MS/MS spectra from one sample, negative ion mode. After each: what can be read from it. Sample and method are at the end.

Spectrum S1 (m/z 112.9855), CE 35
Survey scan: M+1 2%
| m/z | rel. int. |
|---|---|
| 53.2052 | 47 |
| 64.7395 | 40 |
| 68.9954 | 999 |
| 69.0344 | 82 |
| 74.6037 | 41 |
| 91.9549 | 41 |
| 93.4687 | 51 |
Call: [M-H]- of C2HF3O2, probably Trifluoroacetic acid, O=C(O)C(F)(F)F. Class: Carboxylic acids and derivatives. Eluted at 114 s.
Candidates for C2HF3O2 [M-H]-, with the chance of each: 80% Trifluoroacetic acid, O=C(O)C(F)(F)F | 20% other
Fragment ions: m/z 68.9954 CF3-

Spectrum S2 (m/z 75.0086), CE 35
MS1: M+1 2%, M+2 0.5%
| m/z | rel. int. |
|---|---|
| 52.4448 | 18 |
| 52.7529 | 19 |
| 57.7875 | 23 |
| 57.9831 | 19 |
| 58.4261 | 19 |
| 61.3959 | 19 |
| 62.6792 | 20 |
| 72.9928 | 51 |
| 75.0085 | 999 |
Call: Ion formula C2H3O3-; adduct and structure open. A better scan would help confirm this. Eluted at 119 s.

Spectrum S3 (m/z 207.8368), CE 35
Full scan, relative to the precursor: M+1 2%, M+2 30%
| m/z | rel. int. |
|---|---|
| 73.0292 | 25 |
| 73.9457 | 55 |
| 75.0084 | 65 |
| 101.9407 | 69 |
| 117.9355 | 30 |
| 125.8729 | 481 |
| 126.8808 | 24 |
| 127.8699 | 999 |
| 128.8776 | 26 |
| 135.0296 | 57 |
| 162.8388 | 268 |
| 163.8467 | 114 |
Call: Likely inorganic or metal-containing ion. Eluted at 119 s.

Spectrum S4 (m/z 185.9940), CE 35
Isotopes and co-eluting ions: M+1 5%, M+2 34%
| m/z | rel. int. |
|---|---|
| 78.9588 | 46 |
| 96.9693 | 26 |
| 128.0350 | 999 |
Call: C5H6ClNNaO3-; most likely C5H8ClNO3 as [M+Na-2H]-. No structure assigned. Another ion of the same compound would help confirm this. Eluted at 115 s.
Fragment ions: m/z 78.9588 CClO2- | m/z 128.0350 C5H6NO3-

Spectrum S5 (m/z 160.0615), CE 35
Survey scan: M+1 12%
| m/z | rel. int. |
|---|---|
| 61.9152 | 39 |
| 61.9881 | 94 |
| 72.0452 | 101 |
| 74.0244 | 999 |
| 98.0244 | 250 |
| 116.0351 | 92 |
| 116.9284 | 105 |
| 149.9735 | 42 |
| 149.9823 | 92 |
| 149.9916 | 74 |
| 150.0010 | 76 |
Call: [M-H]- of C6H11NO4, probably N-acetyl-threonine, CC(=O)NC(C(=O)O)C(C)O. Class: Carboxylic acids and derivatives. Eluted at 118 s.
Candidates for C6H11NO4 [M-H]-, with the chance of each: 71% N-acetyl-threonine, CC(=O)NC(C(=O)O)C(C)O | 29% other
Fragment ions: m/z 72.0452 C3H6NO- | m/z 74.0244 C2H4NO2- glycinate | m/z 98.0244 C4H4NO2- | m/z 116.0351 C4H6NO3-

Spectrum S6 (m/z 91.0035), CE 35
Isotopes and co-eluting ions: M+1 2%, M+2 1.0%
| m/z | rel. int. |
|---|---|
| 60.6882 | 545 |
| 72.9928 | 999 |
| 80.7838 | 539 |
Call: Ion formula probably C2H3O4-. A better scan would help confirm this. Much of the strong signal is not assigned to this ion. Eluted at 115 s.

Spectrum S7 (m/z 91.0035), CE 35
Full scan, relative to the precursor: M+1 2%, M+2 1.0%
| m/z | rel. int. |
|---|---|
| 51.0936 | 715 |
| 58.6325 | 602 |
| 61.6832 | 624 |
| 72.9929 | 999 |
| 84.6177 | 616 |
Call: Ion formula probably C2H3O4-. A better scan would help confirm this. Much of the strong signal is not assigned to this ion. Eluted at 120 s.

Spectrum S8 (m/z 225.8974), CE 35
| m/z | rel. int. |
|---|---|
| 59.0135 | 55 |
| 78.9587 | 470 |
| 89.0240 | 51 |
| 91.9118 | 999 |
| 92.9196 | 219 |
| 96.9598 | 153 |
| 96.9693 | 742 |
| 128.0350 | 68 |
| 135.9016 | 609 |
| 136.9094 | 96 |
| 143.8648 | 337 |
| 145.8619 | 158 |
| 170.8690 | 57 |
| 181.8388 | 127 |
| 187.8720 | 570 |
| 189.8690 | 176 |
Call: Likely inorganic or metal-containing ion. The spectrum may be mixed. Eluted at 121 s.

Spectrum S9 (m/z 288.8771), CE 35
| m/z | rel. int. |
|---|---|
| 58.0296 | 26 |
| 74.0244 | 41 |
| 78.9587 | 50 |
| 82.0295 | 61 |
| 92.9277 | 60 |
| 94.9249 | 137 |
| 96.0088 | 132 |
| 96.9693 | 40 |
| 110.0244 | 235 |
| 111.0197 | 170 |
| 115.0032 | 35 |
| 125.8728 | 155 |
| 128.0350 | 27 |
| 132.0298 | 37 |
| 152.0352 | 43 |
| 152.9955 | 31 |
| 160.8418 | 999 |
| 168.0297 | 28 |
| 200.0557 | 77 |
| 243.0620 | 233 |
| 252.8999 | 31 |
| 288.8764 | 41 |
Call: Likely inorganic or metal-containing ion. A better scan would help confirm this. The spectrum may be mixed. Eluted at 117 s.

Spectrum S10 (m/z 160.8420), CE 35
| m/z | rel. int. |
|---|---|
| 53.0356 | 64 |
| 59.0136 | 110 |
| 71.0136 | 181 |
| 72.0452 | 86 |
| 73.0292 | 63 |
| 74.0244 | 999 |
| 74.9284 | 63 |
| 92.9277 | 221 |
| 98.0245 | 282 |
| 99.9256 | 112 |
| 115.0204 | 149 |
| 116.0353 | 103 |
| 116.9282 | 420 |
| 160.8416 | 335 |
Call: Unassigned. Eluted at 118 s.

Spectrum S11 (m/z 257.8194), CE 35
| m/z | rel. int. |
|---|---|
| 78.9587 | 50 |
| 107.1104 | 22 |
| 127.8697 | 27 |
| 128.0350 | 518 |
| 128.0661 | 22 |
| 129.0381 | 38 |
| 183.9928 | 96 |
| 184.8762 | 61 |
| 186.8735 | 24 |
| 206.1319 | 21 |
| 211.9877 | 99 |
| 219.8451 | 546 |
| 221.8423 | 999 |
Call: Likely inorganic or metal-containing ion. Eluted at 117 s.

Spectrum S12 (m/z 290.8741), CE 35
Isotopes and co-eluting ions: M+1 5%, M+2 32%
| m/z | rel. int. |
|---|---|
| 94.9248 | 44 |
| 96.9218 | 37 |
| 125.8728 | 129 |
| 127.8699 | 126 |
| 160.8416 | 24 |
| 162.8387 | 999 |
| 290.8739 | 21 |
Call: Likely inorganic or metal-containing ion. Eluted at 118 s.

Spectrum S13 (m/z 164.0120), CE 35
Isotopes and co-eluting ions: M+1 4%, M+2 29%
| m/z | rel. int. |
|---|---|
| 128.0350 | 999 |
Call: C5H7ClNO3-; most likely C5H8ClNO3 as [M-H]-. No structure assigned. Eluted at 116 s.
Fragment ions: m/z 128.0350 C5H6NO3-

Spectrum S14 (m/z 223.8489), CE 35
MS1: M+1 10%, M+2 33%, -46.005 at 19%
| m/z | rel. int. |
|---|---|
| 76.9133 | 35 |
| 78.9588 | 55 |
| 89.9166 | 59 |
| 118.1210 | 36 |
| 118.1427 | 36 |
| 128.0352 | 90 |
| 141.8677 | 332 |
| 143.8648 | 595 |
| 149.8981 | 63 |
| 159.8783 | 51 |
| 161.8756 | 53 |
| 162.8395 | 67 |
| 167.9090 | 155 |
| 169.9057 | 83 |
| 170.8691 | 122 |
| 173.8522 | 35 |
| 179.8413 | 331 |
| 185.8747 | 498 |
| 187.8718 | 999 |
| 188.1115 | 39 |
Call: Likely inorganic or metal-containing ion. Eluted at 118 s.

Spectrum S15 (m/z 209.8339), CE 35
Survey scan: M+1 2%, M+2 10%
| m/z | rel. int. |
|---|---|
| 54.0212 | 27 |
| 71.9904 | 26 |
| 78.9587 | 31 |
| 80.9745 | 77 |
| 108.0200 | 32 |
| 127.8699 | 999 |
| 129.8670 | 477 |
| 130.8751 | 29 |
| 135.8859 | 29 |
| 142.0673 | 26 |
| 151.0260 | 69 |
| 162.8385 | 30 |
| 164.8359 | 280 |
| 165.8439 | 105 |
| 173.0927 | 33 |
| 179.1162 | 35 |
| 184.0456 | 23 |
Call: Likely inorganic or metal-containing ion. Eluted at 117 s.

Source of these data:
Organism: Homo sapiens
Acquired on: Thermo Fusion Tribrid Orbitrap
Preparation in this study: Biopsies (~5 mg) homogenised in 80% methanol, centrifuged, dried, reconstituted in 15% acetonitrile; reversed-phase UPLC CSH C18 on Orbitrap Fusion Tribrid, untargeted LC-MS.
This injection: clinical group: ulcerative colitis; treatment: after FMT-AID; material: colon biopsy; factor: Post-FMT; sample source: Biopsy
Project: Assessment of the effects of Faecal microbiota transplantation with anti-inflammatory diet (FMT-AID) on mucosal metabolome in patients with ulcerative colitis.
